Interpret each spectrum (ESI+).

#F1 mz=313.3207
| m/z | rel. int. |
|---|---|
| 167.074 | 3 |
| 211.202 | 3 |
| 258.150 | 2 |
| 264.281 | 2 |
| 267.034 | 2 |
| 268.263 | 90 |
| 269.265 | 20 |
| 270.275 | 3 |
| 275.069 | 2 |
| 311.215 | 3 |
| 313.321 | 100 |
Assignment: Likely formula C19H40N2O ([M+H]+, ion C19H41N2O+). A better scan would help confirm this. Confidence 0.78. RT 5.3 min.
Peaks: 268.263 = C17H34NO+; 313.321 = C19H41N2O+ (precursor)

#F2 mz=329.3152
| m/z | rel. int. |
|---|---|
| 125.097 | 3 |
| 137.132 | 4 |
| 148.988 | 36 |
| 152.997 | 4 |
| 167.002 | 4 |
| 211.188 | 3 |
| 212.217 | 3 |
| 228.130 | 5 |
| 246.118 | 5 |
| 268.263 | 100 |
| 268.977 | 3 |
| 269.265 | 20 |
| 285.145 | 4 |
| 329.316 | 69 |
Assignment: Likely formula C19H40N2O2 ([M+H]+, ion C19H41N2O2+). A better scan would help confirm this. Confidence 0.84. RT 5.3 min.
Peaks: 137.132 = C10H17+; 268.263 = C17H34NO+; 329.316 = C19H41N2O2+ (precursor)
Candidates for C19H40N2O2 [M+H]+, with the chance of each: N,N-dimethyl-3-(tetradecanoylamino)propan-1-amine oxide, CCCCCCCCCCCCCC(=O)NCCC[N+](C)(C)[O-] 0.33; 6-(2-hydroxyethylamino)-N-undecylhexanamide, CCCCCCCCCCCNC(=O)CCCCCNCCO 0.03; something else 0.64

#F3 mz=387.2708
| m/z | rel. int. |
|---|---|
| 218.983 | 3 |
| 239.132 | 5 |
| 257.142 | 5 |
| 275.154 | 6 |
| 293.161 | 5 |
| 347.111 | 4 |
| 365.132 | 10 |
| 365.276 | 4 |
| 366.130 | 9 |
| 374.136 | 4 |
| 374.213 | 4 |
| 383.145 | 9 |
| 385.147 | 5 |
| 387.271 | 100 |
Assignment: Tentative composition C19H40NaO6+. This ion alone may not settle the call. RT 5.3 min.

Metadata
Sample origin: Homo sapiens
MS platform: maXis
Study design: Healthy volunteers wore silver-threaded (X-Static) and non-silver T-shirts in alternating phases over about 11 weeks. Skin swabs from armpits, chest and back, plus shirt swabs, were profiled by LC-MS/MS to see how silver clothing changes skin chemistry and microbiome.
Sample metadata: material: skin swab, armpit; time: Week 6; clinical group: healthy; method: reverse phase C18, positive ESI, Maxis Impact II
Data set: Lululemon clothes study
Keywords: clothes, beauty
